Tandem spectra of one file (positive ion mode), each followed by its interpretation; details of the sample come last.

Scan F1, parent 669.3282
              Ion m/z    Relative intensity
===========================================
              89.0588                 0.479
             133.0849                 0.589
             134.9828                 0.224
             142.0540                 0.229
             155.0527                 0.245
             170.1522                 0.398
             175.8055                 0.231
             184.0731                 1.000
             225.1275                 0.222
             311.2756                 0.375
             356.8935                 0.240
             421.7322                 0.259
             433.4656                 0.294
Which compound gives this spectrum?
Small ions: 133.0849 C6H13O3+, 89.0588 C4H9O2+. Formula: undetermined. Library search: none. Eluted at 5.5 min.

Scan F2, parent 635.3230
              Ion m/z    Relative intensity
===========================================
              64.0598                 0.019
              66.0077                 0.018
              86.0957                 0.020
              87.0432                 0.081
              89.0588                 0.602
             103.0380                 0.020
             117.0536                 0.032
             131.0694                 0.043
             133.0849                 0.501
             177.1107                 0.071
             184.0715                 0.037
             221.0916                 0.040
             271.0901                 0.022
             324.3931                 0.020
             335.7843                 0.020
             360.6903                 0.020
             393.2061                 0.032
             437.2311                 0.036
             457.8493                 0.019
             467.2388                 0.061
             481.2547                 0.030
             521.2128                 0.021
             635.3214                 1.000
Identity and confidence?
Small ions: 133.0849 C6H13O3+, 131.0694 C6H11O3+, 117.0536 C5H9O3+, 89.0588 C4H9O2+, 87.0432 C4H7O2+. Formula: undetermined. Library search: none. Eluted at 5.4 min.

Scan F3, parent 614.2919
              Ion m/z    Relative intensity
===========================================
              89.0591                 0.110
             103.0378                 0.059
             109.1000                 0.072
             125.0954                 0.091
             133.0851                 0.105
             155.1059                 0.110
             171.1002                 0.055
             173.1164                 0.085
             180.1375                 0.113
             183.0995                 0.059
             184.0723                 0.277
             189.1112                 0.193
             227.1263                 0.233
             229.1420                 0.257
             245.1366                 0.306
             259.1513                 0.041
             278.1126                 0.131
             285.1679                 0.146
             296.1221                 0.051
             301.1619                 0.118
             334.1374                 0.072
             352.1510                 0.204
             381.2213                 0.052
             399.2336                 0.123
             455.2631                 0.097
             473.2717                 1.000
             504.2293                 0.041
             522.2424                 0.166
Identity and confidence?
Best ion formula, uncertain: C26H49NO13P+. Eluted at 5.5 min.
Fragment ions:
m/z 89.0591 C4H9O2+
m/z 103.0378 C4H7O3+
m/z 109.1000 C8H13+
m/z 125.0954 C8H13O+
m/z 133.0851 C6H13O3+
m/z 155.1059 C9H15O2+
m/z 171.1002 C9H15O3+
m/z 173.1164 C9H17O3+
m/z 180.1375 C11H18NO+
m/z 183.0995 C10H15O3+
m/z 184.0723 C5H15NO4P+
m/z 189.1112 C9H17O4+
m/z 227.1263 C12H19O4+
m/z 229.1420 C12H21O4+
m/z 245.1366 C12H21O5+
m/z 259.1513 C13H23O5+
m/z 278.1126 C11H21NO5P+
m/z 285.1679 C15H25O5+
m/z 301.1619 C15H25O6+
m/z 473.2717 C24H41O9+ (loss of C2H8NO4P)
m/z 522.2424 C23H41NO10P+ (loss of C3H8O3)

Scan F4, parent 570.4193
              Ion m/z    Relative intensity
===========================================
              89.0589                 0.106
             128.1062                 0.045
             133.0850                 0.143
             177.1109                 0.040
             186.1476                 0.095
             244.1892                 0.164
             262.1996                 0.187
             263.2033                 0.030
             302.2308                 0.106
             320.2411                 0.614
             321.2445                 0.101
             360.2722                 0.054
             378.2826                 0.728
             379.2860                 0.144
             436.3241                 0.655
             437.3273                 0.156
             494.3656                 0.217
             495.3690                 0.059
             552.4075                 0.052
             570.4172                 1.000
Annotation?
C28H60NO10+; most likely C28H59NO10 as [M+H]+. No structure assigned. Likely class: Organooxygen compounds. Eluted at 5.1 min.
Fragment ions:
m/z 89.0589 C4H9O2+
m/z 128.1062 C7H14NO+
m/z 133.0850 C6H13O3+
m/z 177.1109 C8H17O4+
m/z 186.1476 C10H20NO2+
m/z 244.1892 C13H26NO3+
m/z 262.1996 C13H28NO4+
m/z 302.2308 C16H32NO4+
m/z 320.2411 C16H34NO5+
m/z 378.2826 C19H40NO6+ (loss of C9H20O4)
m/z 436.3241 C22H46NO7+ (loss of C6H14O3)
m/z 494.3656 C25H52NO8+ (loss of C3H8O2)
m/z 552.4075 C28H58NO9+ (loss of H2O)
m/z 570.4172 precursor

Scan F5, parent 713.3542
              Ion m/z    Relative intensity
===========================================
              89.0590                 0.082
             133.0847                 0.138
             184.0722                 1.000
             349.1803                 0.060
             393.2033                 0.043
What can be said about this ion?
Small ions: 133.0847 C6H13O3+, 89.0590 C4H9O2+. Formula: undetermined. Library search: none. Eluted at 5.6 min.

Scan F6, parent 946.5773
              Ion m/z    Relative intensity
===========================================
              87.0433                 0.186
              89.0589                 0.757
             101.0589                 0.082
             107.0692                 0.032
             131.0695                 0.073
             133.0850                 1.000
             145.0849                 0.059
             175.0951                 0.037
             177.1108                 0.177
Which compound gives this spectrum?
C41H88NO22+; most likely C41H84O22 as [M+NH4]+. No structure assigned. Eluted at 4.7 min.
Fragment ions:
m/z 87.0433 C4H7O2+
m/z 89.0589 C4H9O2+
m/z 101.0589 C5H9O2+
m/z 131.0695 C6H11O3+
m/z 133.0850 C6H13O3+
m/z 145.0849 C7H13O3+
m/z 177.1108 C8H17O4+

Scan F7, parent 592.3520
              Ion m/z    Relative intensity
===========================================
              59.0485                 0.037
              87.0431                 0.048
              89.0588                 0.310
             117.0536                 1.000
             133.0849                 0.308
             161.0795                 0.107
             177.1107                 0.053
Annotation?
[M+NH4]+ of C25H50O14, probably COC(=O)COCCOCCOCCOCCOCCOCCOCCOCCOCCOCCOCCO. Eluted at 4.6 min.
Fragment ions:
m/z 87.0431 C4H7O2+
m/z 89.0588 C4H9O2+ (piece *CCOCCO)
m/z 117.0536 C5H9O3+
m/z 133.0849 C6H13O3+ (piece *CCOCCOCCO)
m/z 161.0795 C7H13O4+
m/z 177.1107 C8H17O4+ (piece *CCOCCOCCOCCO)
Candidates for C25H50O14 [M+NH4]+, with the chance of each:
0.74 COC(=O)COCCOCCOCCOCCOCCOCCOCCOCCOCCOCCOCCO
0.26 none of these

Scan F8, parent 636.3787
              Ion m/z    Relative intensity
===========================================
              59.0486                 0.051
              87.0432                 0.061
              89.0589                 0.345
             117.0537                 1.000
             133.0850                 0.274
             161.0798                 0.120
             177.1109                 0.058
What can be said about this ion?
[M+NH4]+ of C27H54O15, probably COC(=O)COCCOCCOCCOCCOCCOCCOCCOCCOCCOCCOCCOCCO. Likely class: Carboxylic acids and derivatives. Eluted at 4.8 min.
Fragment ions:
m/z 59.0486 C3H7O+
m/z 87.0432 C4H7O2+
m/z 89.0589 C4H9O2+ (piece *CCOCCO)
m/z 117.0537 C5H9O3+
m/z 133.0850 C6H13O3+ (piece *CCOCCOCCO)
m/z 161.0798 C7H13O4+
m/z 177.1109 C8H17O4+ (piece *CCOCCOCCOCCO)
Candidates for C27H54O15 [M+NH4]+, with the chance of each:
0.74 COC(=O)COCCOCCOCCOCCOCCOCCOCCOCCOCCOCCOCCOCCO
0.06 O=C(O)CCOCCOCCOCCOCCOCCOCCOCCOCCOCCOCCOCCOCCO
0.20 none of these

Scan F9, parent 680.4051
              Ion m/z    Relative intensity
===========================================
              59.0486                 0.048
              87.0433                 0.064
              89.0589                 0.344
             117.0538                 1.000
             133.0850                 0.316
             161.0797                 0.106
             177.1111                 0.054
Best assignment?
Tentatively COC(=O)COCCOCCOCCOCCOCCOCCOCCOCCOCCOCCOCCOCCOCCO (C29H58O16, [M+NH4]+). Likely class: Carboxylic acids and derivatives. Eluted at 4.9 min.
Fragment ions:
m/z 59.0486 C3H7O+
m/z 87.0433 C4H7O2+
m/z 89.0589 C4H9O2+
m/z 117.0538 C5H9O3+
m/z 133.0850 C6H13O3+
m/z 161.0797 C7H13O4+
m/z 177.1111 C8H17O4+
Candidates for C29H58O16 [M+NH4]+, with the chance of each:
0.69 COC(=O)COCCOCCOCCOCCOCCOCCOCCOCCOCCOCCOCCOCCOCCO
0.03 O=C(O)CCOCCOCCOCCOCCOCCOCCOCCOCCOCCOCCOCCOCCOCCO
0.28 none of these

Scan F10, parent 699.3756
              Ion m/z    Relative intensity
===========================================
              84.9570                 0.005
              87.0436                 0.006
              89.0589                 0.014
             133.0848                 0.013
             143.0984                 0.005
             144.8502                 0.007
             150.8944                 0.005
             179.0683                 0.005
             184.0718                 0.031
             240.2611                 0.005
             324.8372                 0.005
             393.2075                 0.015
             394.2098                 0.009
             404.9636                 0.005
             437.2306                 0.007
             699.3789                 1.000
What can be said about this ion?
Small ions: 133.0848 C6H13O3+, 89.0589 C4H9O2+, 87.0436 C4H7O2+. Formula: undetermined. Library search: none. Eluted at 5.0 min.

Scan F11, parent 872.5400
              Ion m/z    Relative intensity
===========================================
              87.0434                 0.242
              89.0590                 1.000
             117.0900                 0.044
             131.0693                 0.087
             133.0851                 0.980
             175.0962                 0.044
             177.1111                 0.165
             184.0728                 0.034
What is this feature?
[M+NH4]+ of C38H78O20, probably OCCOCCOCCOCCOCCOCCOCCOCCOCCOCCOCCOCCOCCOCCOCCOCCOCCOCCOCCO. Likely class: Organooxygen compounds. Eluted at 4.9 min.
Fragment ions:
m/z 87.0434 C4H7O2+
m/z 89.0590 C4H9O2+ (piece *CCOCCO)
m/z 117.0900 C6H13O2+
m/z 131.0693 C6H11O3+
m/z 133.0851 C6H13O3+ (piece *CCOCCOCCO)
m/z 175.0962 C8H15O4+
m/z 177.1111 C8H17O4+ (piece *CCOCCOCCOCCO)
Candidates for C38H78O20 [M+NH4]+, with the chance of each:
0.73 OCCOCCOCCOCCOCCOCCOCCOCCOCCOCCOCCOCCOCCOCCOCCOCCOCCOCCOCCO
0.27 none of these

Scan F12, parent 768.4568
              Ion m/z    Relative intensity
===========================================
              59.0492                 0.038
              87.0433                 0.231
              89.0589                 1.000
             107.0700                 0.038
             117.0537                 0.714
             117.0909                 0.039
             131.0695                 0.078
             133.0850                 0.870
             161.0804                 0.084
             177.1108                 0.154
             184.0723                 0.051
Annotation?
Tentatively COC(=O)COCCOCCOCCOCCOCCOCCOCCOCCOCCOCCOCCOCCOCCOCCOCCO (C33H66O18, [M+NH4]+). Likely class: Carboxylic acids and derivatives. Eluted at 5.1 min.
Fragment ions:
m/z 87.0433 C4H7O2+
m/z 89.0589 C4H9O2+
m/z 117.0537 C5H9O3+
m/z 131.0695 C6H11O3+
m/z 133.0850 C6H13O3+
m/z 161.0804 C7H13O4+
m/z 177.1108 C8H17O4+
Candidates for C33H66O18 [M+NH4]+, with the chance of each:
0.51 COC(=O)COCCOCCOCCOCCOCCOCCOCCOCCOCCOCCOCCOCCOCCOCCOCCO
0.09 O=C(O)CCOCCOCCOCCOCCOCCOCCOCCOCCOCCOCCOCCOCCOCCOCCOCCO
0.40 none of these

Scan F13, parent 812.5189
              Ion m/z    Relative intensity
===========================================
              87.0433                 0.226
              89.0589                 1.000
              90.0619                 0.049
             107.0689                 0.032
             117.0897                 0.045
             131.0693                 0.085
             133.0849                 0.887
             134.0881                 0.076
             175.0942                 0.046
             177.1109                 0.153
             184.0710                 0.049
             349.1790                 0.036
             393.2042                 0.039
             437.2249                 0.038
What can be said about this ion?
C36H78NO18+; most likely C36H74O18 as [M+NH4]+. No structure assigned. Likely class: Organooxygen compounds. Eluted at 4.7 min.
Fragment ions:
m/z 87.0433 C4H7O2+
m/z 89.0589 C4H9O2+
m/z 117.0897 C6H13O2+
m/z 131.0693 C6H11O3+
m/z 133.0849 C6H13O3+
m/z 177.1109 C8H17O4+
Candidates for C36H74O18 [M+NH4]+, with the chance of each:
0.30 CCC(COCCOCCOCCOCCOCCO)(COCCOCCOCCOCCOCCO)COCCOCCOCCOCCOCCO
0.05 CCC(COCCOCCOCCOCCO)(COCCOCCOCCOCCO)COCCOCCOCCOCCOCCOCCOCCO (in silico)
0.04 CCC(CO)(COCCOCCOCCOCCOCCOCCOCCO)COCCOCCOCCOCCOCCOCCOCCOCCO (in silico)
0.61 none of these

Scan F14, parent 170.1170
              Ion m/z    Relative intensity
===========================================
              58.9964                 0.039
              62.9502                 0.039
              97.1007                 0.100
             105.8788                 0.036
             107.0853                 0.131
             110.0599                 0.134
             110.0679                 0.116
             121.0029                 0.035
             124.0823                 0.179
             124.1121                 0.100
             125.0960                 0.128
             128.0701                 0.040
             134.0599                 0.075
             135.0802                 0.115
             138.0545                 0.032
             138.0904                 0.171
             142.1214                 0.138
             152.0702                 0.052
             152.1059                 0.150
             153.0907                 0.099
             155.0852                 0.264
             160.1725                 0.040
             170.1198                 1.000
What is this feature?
Ion formula C9H16NO2+; adduct and structure open. May be an in-source fragment. Eluted at 4.9 min.
Fragment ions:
m/z 97.1007 C7H13+ (loss of C2H3NO2)
m/z 107.0853 C8H11+ (loss of CH5NO2)
m/z 110.0599 C6H8NO+ (loss of C3H8O)
m/z 124.1121 C8H14N+ (loss of CH2O2)
m/z 125.0960 C8H13O+ (loss of CH3NO)
m/z 128.0701 C6H10NO2+ (loss of C3H6)
m/z 135.0802 C9H11O+ (loss of H2O + NH3)
m/z 138.0904 C8H12NO+ (loss of CH4O)
m/z 142.1214 C8H16NO+ (loss of CO)
m/z 152.1059 C9H14NO+ (loss of H2O)
m/z 153.0907 C9H13O2+ (loss of NH3)

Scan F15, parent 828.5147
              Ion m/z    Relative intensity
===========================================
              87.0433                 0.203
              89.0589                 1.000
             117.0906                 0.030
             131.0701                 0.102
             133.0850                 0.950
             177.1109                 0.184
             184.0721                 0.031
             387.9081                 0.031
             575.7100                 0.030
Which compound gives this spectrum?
Tentatively OCCOCCOCCOCCOCCOCCOCCOCCOCCOCCOCCOCCOCCOCCOCCOCCOCCOCCO (C36H74O19, [M+NH4]+). Likely class: Organooxygen compounds. Eluted at 4.8 min.
Fragment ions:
m/z 87.0433 C4H7O2+
m/z 89.0589 C4H9O2+
m/z 131.0701 C6H11O3+
m/z 133.0850 C6H13O3+
m/z 177.1109 C8H17O4+
Candidates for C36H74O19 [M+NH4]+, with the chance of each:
0.69 OCCOCCOCCOCCOCCOCCOCCOCCOCCOCCOCCOCCOCCOCCOCCOCCOCCOCCO
0.31 none of these

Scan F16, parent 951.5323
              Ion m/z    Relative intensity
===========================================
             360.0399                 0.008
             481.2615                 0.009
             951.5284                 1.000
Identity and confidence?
Best ion formula, uncertain: C41H84NaO22+. Another ion of the same compound would help confirm this. Eluted at 4.7 min.
Fragment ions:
m/z 481.2615 C22H41O11+
m/z 951.5284 precursor

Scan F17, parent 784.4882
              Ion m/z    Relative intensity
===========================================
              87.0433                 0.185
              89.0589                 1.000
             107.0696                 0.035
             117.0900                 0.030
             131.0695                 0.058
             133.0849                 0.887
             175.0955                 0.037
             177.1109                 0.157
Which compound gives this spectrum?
[M+NH4]+ of C34H70O18, probably HO-PEG17-OH, OCCOCCOCCOCCOCCOCCOCCOCCOCCOCCOCCOCCOCCOCCOCCOCCOCCO. Likely class: Organooxygen compounds. Eluted at 4.7 min.
Fragment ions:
m/z 87.0433 C4H7O2+
m/z 89.0589 C4H9O2+ (piece *CCOCCO)
m/z 131.0695 C6H11O3+
m/z 133.0849 C6H13O3+ (piece *CCOCCOCCO)
m/z 177.1109 C8H17O4+ (piece *CCOCCOCCOCCO)
Candidates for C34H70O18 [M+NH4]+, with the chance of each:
0.87 HO-PEG17-OH, OCCOCCOCCOCCOCCOCCOCCOCCOCCOCCOCCOCCOCCOCCOCCOCCOCCO
0.13 none of these

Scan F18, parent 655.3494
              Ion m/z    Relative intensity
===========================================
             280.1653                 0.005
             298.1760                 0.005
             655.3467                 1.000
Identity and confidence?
Tentatively CC(=O)OCCOCCOCCOCCOCCOCCOCCOCCOCCOCCOCCOCCOCCO (C28H56O15, [M+Na]+). Another ion of the same compound would help confirm this. Eluted at 4.9 min.
Fragment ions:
m/z 280.1653 C16H24O4+•
m/z 298.1760 C16H26O5+•
m/z 655.3467 precursor

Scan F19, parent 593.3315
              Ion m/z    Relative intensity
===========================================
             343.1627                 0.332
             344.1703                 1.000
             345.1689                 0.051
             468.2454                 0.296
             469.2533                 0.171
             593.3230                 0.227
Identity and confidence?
C33H45N4O6+; most likely C33H44N4O6 as [M+H]+. No structure assigned. Likely class: Tetrapyrroles and derivatives. Eluted at 5.4 min.
Fragment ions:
m/z 343.1627 C19H23N2O4+
m/z 344.1703 C19H24N2O4+•
m/z 468.2454 C26H34N3O5+ (loss of C7H11NO)
m/z 469.2533 C26H35N3O5+•
m/z 593.3230 precursor
Candidates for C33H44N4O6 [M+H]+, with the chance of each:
0.16 CCC1=C(C)C(Cc2[nH]c(C=C3N=C(CC4NC(=O)C(C)C4CC)C(C)=C3CCC(=O)O)c(CCC(=O)O)c2C)NC1=O (in silico)
0.84 none of these

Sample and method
Source given for the study: environmental samples
Acquired on: LTQ Orbitrap Elite
Material: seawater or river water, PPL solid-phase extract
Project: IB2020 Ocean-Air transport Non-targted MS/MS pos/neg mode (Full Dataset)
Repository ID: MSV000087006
